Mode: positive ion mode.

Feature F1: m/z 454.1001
{454.100;1000 "precursor" | 290.128;335 "C18H16N3O+" | 276.126;128 "C16H14N5+" | 158.961;75 | 91.927;72 | 291.130;69 | 236.086;69 "C11H14N3OS+" | 273.796;65 | 308.117;64 | 127.077;62 | 269.249;60 | 169.193;60 | 239.768;58 | 395.051;58 "C20H15N2O3S2+"}
ID: Tentatively Cc1ccc(-n2[nH]c(C)c(C=Nc3ccc(S(=O)(=O)Nc4nccs4)cc3)c2=O)cc1 (C21H19N5O3S2, [M+H]+). It comes off at 2.3 min.
Candidates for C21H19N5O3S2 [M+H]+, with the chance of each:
Cc1ccc(-n2[nH]c(C)c(C=Nc3ccc(S(=O)(=O)Nc4nccs4)cc3)c2=O)cc1 (0.60)
none of these (0.40)

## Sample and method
Organism or sample type: Homo sapiens
MS platform: Q Exactive
Sample metadata: extract: ethanol-water (9:1); method: C18 reverse phase, positive ESI, Q Exactive; run type: standard
Keywords: SEED, untargeted metabolomics, fecal
